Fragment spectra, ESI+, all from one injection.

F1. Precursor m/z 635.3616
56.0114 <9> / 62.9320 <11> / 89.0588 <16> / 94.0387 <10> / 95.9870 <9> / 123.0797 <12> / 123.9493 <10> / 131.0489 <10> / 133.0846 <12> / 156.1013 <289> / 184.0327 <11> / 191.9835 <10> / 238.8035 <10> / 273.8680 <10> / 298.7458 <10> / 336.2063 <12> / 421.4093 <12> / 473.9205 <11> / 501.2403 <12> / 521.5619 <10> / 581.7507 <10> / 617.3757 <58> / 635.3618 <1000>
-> The ion is C29H56NaO13+. This ion alone may not settle the call. RT = 6.7 min

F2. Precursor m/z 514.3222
89.0591 <73> = C4H9O2+ / 133.0853 <69> = C6H13O3+ / 215.1268 <1000> = C11H19O4+ / 241.1424 <22> / 259.1529 <175> = C13H23O5+ / 303.1791 <154> / 347.2046 <51> / 479.2826 <20>
-> Likely formula C23H44O11 ([M+NH4]+, ion C23H48NO11+). RT = 5.9 min.
Possible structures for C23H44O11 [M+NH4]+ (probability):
- O=C(O)CCCCCCCC(=O)OCCOCCOCCOCCOCCOCCOCCO (in silico) 0.15
- O=C(CCCCCCCC(=O)OCCOCCOCCOCCO)OCCOCCOCCO (in silico) 0.07
- none of these 0.78

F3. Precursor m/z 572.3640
89.0591 <49> = C4H9O2+ / 133.0854 <61> = C6H13O3+ / 173.1164 <28> / 183.1371 <27> / 197.1165 <198> = C11H17O3+ / 199.1321 <1000> = C11H19O3+ / 243.1580 <36> / 273.1685 <369> = C14H25O5+ / 572.3662 <42> = C26H54NO12+ (precursor)
-> Tentative composition C26H54NO12+. This ion alone may not settle the call. RT = 6.1 min

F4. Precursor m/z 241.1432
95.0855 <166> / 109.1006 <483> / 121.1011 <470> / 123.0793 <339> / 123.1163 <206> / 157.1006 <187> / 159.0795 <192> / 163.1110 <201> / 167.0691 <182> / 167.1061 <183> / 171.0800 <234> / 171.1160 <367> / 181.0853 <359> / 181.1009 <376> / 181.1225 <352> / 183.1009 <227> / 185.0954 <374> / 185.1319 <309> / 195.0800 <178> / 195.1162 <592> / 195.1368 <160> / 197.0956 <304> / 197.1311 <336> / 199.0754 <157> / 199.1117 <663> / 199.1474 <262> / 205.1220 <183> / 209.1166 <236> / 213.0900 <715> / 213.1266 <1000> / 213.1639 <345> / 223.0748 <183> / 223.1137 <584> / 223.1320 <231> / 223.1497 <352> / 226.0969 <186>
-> Tentative composition C13H21O4+. This scan alone may not settle the call. RT = 6.3 min

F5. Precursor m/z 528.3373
87.0439 <51> = C4H7O2+ / 89.0591 <130> = C4H9O2+ / 99.0443 <42> = C5H7O2+ / 104.1068 <24> / 112.0756 <23> / 129.0531 <24> / 133.0855 <146> = C6H13O3+ / 135.0799 <91> = C9H11O+ / 137.0961 <27> / 153.0918 <53> / 177.1125 <46> / 179.1067 <57> = C11H15O2+ / 182.1545 <45> / 183.1381 <46> = C11H19O2+ / 184.0719 <99> / 185.1173 <35> / 197.1165 <877> = C11H17O3+ / 199.1321 <1000> = C11H19O3+ / 201.1127 <55> / 201.1472 <90> = C11H21O3+ / 202.1512 <98> / 215.1271 <36> / 243.1587 <88> = C13H23O4+ / 259.1553 <34> / 273.1316 <161> = C13H21O6+ / 273.1684 <315> = C14H25O5+ / 284.1776 <63> / 314.0387 <25> / 331.2158 <36> / 373.1725 <40> / 400.2851 <112> / 456.5476 <25> / 466.2365 <29> / 468.2127 <27> / 510.1908 <31> / 510.2885 <87>
-> Tentative composition C24H50NO11+. This ion alone may not settle the call. RT = 6.0 min

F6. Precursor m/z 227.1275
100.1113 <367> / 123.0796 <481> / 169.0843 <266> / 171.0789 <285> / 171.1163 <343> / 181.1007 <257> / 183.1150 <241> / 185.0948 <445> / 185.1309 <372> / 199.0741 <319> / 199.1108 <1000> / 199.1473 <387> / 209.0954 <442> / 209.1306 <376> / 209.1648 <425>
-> Tentative composition C12H19O4+. Possibly formed in the source. RT = 6.3 min

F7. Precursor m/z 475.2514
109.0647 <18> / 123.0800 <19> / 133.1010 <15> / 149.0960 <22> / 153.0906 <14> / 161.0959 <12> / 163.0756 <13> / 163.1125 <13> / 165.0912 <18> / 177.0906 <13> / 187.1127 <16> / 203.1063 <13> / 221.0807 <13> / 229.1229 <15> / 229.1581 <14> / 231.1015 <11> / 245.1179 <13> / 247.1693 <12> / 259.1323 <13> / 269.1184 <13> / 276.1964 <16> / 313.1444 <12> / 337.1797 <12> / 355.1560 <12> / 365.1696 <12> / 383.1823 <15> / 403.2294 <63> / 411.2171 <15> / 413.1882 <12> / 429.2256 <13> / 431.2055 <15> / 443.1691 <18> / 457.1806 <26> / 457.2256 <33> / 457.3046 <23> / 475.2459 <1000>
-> Low-mass fragments fit 153.0906 C9H13O2+, 133.1010 C10H13+, 123.0800 C8H11O+, 109.0647 C7H9O+. No formula scored well. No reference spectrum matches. RT = 6.4 min

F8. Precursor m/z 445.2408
95.0852 <338> = C7H11+ / 109.1008 <420> = C8H13+ / 135.0802 <422> = C9H11O+ / 165.0910 <337> = C10H13O2+ / 173.0950 <355> = C12H13O+ / 175.0747 <392> = C11H11O2+ / 175.1116 <335> = C12H15O+ / 187.1114 <458> = C13H15O+ / 189.0901 <329> = C12H13O2+ / 191.1059 <404> = C12H15O2+ / 201.0908 <350> = C13H13O2+ / 201.1270 <355> = C14H17O+ / 208.2056 <398> / 217.1223 <399> = C14H17O2+ / 229.1218 <353> = C15H17O2+ / 241.1225 <332> / 263.1642 <337> / 267.1359 <401> = C18H19O2+ (loss of C8H18O2S) / 292.2624 <548> / 325.1433 <331> / 335.1626 <345> / 335.2008 <349> / 339.1572 <450> = C21H23O4+ (loss of C5H14S) / 353.1742 <526> = C22H25O4+ (loss of C4H12S) / 363.1940 <418> = C24H27O3+ (loss of C2H10OS) / 367.1899 <339> = C23H27O4+ (loss of C3H10S) / 381.1664 <550> / 381.2044 <574> = C24H29O4+ (loss of C2H8S) / 383.1820 <384> / 399.1775 <443> / 399.2163 <764> / 401.1938 <583> / 409.1977 <454> / 413.1569 <392> / 427.1639 <914> / 427.2148 <1000>
-> Tentative composition C26H37O4S+. This ion alone may not settle the call. RT = 6.2 min

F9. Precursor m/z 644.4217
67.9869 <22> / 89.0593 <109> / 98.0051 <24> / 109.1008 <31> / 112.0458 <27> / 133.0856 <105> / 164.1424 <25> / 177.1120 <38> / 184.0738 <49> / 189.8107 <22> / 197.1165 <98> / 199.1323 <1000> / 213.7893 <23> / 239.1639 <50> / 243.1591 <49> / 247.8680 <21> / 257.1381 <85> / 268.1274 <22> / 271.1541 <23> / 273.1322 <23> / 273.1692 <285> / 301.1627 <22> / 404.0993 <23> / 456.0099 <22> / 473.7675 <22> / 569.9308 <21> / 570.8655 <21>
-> Low-mass fragments fit 133.0856 C6H13O3+, 89.0593 C4H9O2+. No formula scored well. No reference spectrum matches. RT = 6.2 min

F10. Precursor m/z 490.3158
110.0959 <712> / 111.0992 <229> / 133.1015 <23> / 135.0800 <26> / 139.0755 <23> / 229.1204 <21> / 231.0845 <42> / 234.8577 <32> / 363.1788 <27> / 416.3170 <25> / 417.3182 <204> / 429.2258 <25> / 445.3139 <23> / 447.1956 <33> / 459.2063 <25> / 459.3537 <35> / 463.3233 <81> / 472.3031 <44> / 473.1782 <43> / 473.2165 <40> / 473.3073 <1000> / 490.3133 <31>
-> The ion is C28H44NO6+. This scan alone may not settle the call. Some main peaks are unassigned, so the spectrum may be mixed. RT = 6.1 min

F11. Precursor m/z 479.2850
89.0592 <117> = C4H9O2+ / 97.1007 <38> / 99.0436 <25> / 104.1065 <21> / 107.0848 <24> / 125.0955 <69> = C8H13O+ / 133.0854 <42> = C6H13O3+ / 133.1001 <23> / 151.1114 <20> / 189.1117 <44> = C9H17O4+ / 197.1165 <138> = C11H17O3+ / 215.1270 <1000> = C11H19O4+ / 241.1426 <90> = C13H21O4+ / 259.1531 <454> = C13H23O5+ / 285.1695 <35> / 303.1793 <217> = C15H27O6+ (loss of C8H16O4) / 347.2052 <31>
-> Likely formula C23H42O10 ([M+H]+, ion C23H43O10+). RT = 5.8 min.
Possible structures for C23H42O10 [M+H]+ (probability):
- O=C1CCCCCCCC(=O)OCCOCCOCCOCCOCCOCCOCCO1 (in silico) 0.22
- none of these 0.78

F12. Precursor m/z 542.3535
74.0965 <29> / 86.0596 <30> / 89.0592 <123> = C4H9O2+ / 98.0052 <38> / 99.0441 <49> = C5H7O2+ / 103.0383 <125> = C4H7O3+ / 109.1017 <31> / 119.8796 <32> / 121.0647 <45> = C8H9O+ / 121.1013 <33> / 125.8775 <31> / 133.0860 <125> = C6H13O3+ / 147.0654 <30> / 147.1154 <53> = C11H15+ / 177.1124 <86> / 181.1227 <89> / 184.0744 <99> = C12H10NO+ / 184.8927 <29> / 185.0263 <29> / 199.1317 <370> = C11H19O3+ / 215.1268 <577> = C11H19O4+ / 215.9966 <33> / 225.1489 <98> / 243.1578 <147> = C13H23O4+ / 246.1114 <33> / 257.1384 <50> / 259.1535 <221> = C13H23O5+ / 260.1582 <106> / 266.1344 <44> / 273.1687 <1000> = C14H25O5+ / 303.1786 <170> / 347.2076 <68> / 436.2732 <30> / 478.1889 <32> / 489.2623 <36> / 498.2127 <31>
-> Likely formula C25H48O11 ([M+NH4]+, ion C25H52NO11+). This scan alone may not settle the call. RT = 5.9 min

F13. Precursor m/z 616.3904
89.0592 <49> = C4H9O2+ / 109.1007 <22> / 133.0856 <56> = C6H13O3+ / 173.1166 <31> / 183.1375 <27> / 199.1323 <1000> = C11H19O3+ / 200.1357 <144> / 243.1586 <33> / 273.1689 <373> = C14H25O5+ / 274.1723 <69>
-> Tentative composition C28H58NO13+. This ion alone may not settle the call. RT = 6.2 min

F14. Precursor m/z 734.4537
89.0592 <155> = C4H9O2+ / 133.0854 <151> = C6H13O3+ / 177.1117 <28> / 197.1167 <21> / 215.1270 <1000> = C11H19O4+ / 241.1429 <54> = C13H21O4+ / 259.1531 <249> = C13H23O5+ / 303.1792 <148> = C15H27O6+ / 347.2049 <50> = C17H31O7+
-> Likely formula C33H64O16 ([M+NH4]+, ion C33H68NO16+). RT = 6.2 min

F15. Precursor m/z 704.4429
89.0592 <96> = C4H9O2+ / 109.1007 <21> / 133.0853 <100> = C6H13O3+ / 173.1167 <30> / 177.1115 <22> / 183.1372 <28> / 199.1321 <1000> = C11H19O3+ / 215.1263 <23> / 225.1474 <29> / 243.1578 <35> / 273.1685 <355> = C14H25O5+
-> Tentative composition C32H66NO15+. This spectrum alone may not be enough to confirm it. RT = 6.1 min

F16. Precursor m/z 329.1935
173.0781 <220> = C6H14NaO4+ (loss of C9H16O2) / 174.0814 <12> / 329.1928 <1000> = C15H30NaO6+ (precursor)
-> Tentative composition C15H30NaO6+. RT = 6.7 min

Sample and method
Source given for the study: environmental samples
Mass spectrometer: LTQ Orbitrap Elite
Preparation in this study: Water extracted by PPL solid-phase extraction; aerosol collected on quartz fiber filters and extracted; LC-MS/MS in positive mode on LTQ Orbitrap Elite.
Run details: site: Imperial Beach; setting: pier ocean water; material: seawater or river water; extract: PPL solid-phase extraction; latitude and longitude as deposited: 32.58 N, 117.14 W; method: LC-MS/MS positive mode, LTQ Orbitrap Elite
Title: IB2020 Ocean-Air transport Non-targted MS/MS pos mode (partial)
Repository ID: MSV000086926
